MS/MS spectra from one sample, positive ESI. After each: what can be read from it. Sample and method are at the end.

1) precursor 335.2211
87.0453: 15 C4H7O2+ / 95.0847: 16 C7H11+ / 133.1001: 12 C10H13+ / 145.1015: 10 C11H13+ loss of C9H18O4 / 151.0765: 14 C9H11O2+ loss of C11H20O2 /
161.1413: 22 / 182.1059: 11 / 185.1408: 16 / 186.1048: 10 / 187.1537: 17 /
201.1293: 11 C14H17O+ loss of C6H14O3 / 215.1449: 26 C15H19O+ loss of C5H12O3 / 219.1051: 12 / 227.1439: 18 / 230.8702: 11 /
233.1160: 16 C14H17O3+ loss of C6H14O / 243.1755: 12 C17H23O+ loss of C3H8O3 / 253.1965: 24 C19H25+ loss of CH6O4 / 255.2125: 46 C19H27+ loss of CH4O4 / 265.2086: 12 /
271.1693: 11 C18H23O2+ loss of C2H8O2 / 271.2080: 57 C19H27O+ loss of CH2O2 + H2O / 272.2036: 26 / 273.2203: 100 C19H29O+ loss of CH2O3 / 283.1989: 22 /
289.1387: 16 / 289.2140: 18 C19H29O2+ loss of CH2O2 / 290.2195: 12 / 299.2051: 12 / 301.2166: 21 /
315.2317: 13 / 317.2166: 40 / 318.2061: 15 / 319.2255: 47 / 333.2049: 42 /
335.2212: 54 C20H31O4+ (precursor)
Assignment: Likely formula C20H30O4 ([M+H]+, ion C20H31O4+). Elutes at 297 s.

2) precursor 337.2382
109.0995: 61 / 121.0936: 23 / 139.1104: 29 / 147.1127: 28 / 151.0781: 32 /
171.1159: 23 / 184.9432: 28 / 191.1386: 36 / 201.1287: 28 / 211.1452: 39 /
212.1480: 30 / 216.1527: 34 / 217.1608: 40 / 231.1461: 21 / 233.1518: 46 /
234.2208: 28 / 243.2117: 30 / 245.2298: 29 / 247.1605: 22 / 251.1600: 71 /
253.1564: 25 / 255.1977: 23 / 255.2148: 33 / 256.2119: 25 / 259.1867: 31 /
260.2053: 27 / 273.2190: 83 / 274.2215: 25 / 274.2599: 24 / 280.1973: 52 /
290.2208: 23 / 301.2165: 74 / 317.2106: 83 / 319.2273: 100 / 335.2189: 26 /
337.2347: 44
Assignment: Composition C20H33O4+; not identified further. Elutes at 299 s.

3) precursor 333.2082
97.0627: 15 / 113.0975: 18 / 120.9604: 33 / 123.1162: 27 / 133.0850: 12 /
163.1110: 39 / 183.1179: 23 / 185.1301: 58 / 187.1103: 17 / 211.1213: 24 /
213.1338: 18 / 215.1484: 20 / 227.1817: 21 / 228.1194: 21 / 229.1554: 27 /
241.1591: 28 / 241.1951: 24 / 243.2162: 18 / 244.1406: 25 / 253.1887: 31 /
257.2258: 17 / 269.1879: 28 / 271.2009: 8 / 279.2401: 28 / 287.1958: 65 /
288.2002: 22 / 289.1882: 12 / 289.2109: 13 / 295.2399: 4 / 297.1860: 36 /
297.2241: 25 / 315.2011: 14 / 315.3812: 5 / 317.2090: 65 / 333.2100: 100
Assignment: Mass differences fit 2 H2O to 297.1860. By mass alone: 113.0975 C7H13O+. Formula: undetermined. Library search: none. Elutes at 299 s.

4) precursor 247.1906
155.1437: 94 C10H19O+ loss of C3H8O3 / 156.1467: 18 / 201.1627: 9 / 229.1785: 100 C13H25O3+ loss of H2O / 230.1833: 7 /
231.1818: 8
Assignment: Tentatively the lipid MG 10:0 (C13H26O4, [M+H]+). Elutes at 300 s.

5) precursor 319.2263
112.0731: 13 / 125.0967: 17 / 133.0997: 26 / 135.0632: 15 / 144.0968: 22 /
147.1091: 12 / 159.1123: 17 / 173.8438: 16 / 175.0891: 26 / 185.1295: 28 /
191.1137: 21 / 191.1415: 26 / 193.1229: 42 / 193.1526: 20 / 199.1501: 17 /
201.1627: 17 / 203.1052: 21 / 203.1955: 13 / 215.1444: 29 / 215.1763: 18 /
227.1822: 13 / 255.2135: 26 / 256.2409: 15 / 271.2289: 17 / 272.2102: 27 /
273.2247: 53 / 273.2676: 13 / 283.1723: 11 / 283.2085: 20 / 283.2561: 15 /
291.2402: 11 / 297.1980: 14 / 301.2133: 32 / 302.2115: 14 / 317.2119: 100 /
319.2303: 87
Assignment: Composition C20H31O3+; not identified further. Elutes at 300 s.

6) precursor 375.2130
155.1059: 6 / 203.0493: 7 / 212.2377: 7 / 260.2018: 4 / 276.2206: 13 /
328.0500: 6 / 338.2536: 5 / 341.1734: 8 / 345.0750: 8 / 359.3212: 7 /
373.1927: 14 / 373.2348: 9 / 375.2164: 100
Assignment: Composition C20H32NaO5+; not identified further. This ion alone may not settle the call. Elutes at 301 s.

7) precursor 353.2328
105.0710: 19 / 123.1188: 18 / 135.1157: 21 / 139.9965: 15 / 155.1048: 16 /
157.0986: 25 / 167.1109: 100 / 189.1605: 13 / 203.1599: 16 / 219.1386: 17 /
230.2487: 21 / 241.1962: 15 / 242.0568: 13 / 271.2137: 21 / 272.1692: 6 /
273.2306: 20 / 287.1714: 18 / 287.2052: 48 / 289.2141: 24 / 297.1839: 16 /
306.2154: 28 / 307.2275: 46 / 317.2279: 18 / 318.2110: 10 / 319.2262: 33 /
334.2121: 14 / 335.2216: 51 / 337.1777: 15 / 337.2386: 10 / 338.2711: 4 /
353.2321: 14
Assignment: Ion formula probably C20H33O5+. Elutes at 301 s.

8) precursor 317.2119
97.1000: 2 C7H13+ / 109.1023: 1 C8H13+ / 131.0847: 1 / 137.0937: 1 / 141.1381: 1 /
143.0859: 1 / 145.1003: 1 C11H13+ loss of C9H16O3 / 161.1317: 2 C12H17+ loss of C8H12O3 / 169.0987: 1 / 171.1183: 2 C13H15+ loss of C7H14O3 /
173.1307: 3 C13H17+ loss of C7H12O3 / 175.1437: 1 / 179.1447: 1 C12H19O+ loss of C8H10O2 / 187.1503: 2 / 188.1570: 1 /
197.1305: 2 C15H17+ loss of C5H12O3 / 199.1510: 3 / 201.1281: 1 C14H17O+ loss of C6H12O2 / 211.1483: 1 / 215.1443: 4 C15H19O+ loss of C5H10O2 /
219.1369: 1 C14H19O2+ loss of C6H10O / 233.1153: 2 C14H17O3+ loss of C6H12 / 243.1394: 3 C16H19O2+ loss of C4H10O / 243.2060: 2 / 253.1941: 7 C19H25+ loss of CH2O2 + H2O /
254.2000: 3 / 256.1856: 1 / 261.1472: 3 C16H21O3+ loss of C4H8 / 271.2058: 30 C19H27O+ loss of CH2O2 / 272.2098: 4 /
273.2136: 2 / 299.2022: 6 C20H27O2+ loss of H2O / 300.2100: 1 / 301.2145: 4 / 315.2005: 2 /
317.2112: 100 C20H29O3+ (precursor)
Assignment: Likely formula C20H28O3 ([M+H]+, ion C20H29O3+). Elutes at 302 s.
Structure candidates for C20H28O3 [M+H]+, most likely first: 7-oxo-13-epi-pimara-8,15-dien-18-oic acid, C=CC1(C)CCC2=C(C1)C(=O)CC1C(C)(C(=O)O)CCCC21C 0.23; C=CC1(C)CCC2=C(CCC3C(C)(C(=O)O)CCCC23C)C1=O 0.07; Rosenonolactone, C=CC1(C)CCC2(C)C(C1)C(=O)CC1C3(C)CCCC12OC3=O 0.05; none of these 0.65

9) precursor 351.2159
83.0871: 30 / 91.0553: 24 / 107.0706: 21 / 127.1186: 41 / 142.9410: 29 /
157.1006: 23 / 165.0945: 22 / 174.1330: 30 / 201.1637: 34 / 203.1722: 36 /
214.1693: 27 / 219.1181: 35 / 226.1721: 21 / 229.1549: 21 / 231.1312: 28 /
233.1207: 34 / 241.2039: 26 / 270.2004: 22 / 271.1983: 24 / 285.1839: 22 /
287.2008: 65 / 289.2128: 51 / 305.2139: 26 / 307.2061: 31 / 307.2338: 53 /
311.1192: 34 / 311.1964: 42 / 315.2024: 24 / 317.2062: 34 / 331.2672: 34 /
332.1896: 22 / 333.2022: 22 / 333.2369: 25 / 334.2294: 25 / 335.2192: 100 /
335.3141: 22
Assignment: Composition C20H31O5+; not identified further. Much of the strong signal is not assigned to this ion. Elutes at 303 s.

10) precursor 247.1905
81.0695: 7 C6H9+ loss of C7H18O4 / 95.0840: 7 C7H11+ loss of C6H16O4 / 137.1330: 4 C10H17+ loss of C3H10O4 / 155.1428: 82 C10H19O+ loss of C3H8O3 / 156.1447: 14 /
173.1566: 4 / 229.1500: 6 / 229.1805: 100 C13H25O3+ loss of H2O / 230.1875: 19 / 247.1937: 9
Assignment: Tentatively the lipid MG 10:0 (C13H26O4, [M+H]+). Elutes at 304 s.

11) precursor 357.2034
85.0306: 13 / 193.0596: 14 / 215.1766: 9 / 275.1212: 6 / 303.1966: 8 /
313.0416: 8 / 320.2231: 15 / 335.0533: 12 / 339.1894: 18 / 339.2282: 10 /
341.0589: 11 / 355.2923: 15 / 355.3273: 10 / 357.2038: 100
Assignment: Ion formula probably C20H30NaO4+. This scan alone may not settle the call. Elutes at 306 s.

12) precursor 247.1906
85.1010: 8 C6H13+ loss of C7H14O4 / 95.0843: 17 C7H11+ loss of C6H16O4 / 103.0755: 6 C5H11O2+ loss of C8H16O2 / 137.1358: 11 / 138.1419: 8 /
155.1430: 100 C10H19O+ loss of C3H8O3 / 156.1481: 7 / 201.0907: 7 / 206.1381: 7 / 207.1408: 7 /
217.9894: 11 / 227.8444: 5 / 229.1797: 77 C13H25O3+ loss of H2O / 230.1820: 18
Assignment: Tentatively the lipid MG 10:0 (C13H26O4, [M+H]+). Elutes at 307 s.

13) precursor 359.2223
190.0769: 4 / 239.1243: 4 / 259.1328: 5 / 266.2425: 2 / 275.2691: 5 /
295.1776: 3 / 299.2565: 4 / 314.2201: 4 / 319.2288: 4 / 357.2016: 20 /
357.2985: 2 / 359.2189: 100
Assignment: Composition C20H32NaO4+; not identified further. This ion alone may not settle the call. Elutes at 307 s.

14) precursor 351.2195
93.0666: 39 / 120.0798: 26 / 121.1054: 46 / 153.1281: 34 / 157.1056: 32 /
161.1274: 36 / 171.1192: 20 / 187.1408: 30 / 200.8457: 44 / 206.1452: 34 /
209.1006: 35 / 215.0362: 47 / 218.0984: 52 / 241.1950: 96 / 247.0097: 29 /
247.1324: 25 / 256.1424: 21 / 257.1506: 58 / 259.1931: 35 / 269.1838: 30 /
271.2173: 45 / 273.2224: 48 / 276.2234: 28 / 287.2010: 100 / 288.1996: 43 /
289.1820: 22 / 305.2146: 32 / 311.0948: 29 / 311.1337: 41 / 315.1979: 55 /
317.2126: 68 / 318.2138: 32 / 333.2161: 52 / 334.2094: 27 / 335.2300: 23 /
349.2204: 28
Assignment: Mass differences fit 2 H2O to 315.1979, CH2O2 to 305.2146, CH2O2 + H2O to 287.2010. Formula: undetermined. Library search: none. Elutes at 307 s.

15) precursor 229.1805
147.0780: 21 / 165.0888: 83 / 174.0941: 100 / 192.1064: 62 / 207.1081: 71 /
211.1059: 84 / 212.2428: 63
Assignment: Ion formula probably C13H25O3+. This scan alone may not settle the call. Elutes at 308 s.

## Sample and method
Source: Homo sapiens
MS platform: maXis
Study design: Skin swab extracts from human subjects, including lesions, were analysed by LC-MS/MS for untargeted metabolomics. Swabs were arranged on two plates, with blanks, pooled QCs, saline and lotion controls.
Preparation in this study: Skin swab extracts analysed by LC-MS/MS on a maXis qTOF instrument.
Run details: material: skin swab extract
Title: skin swabs
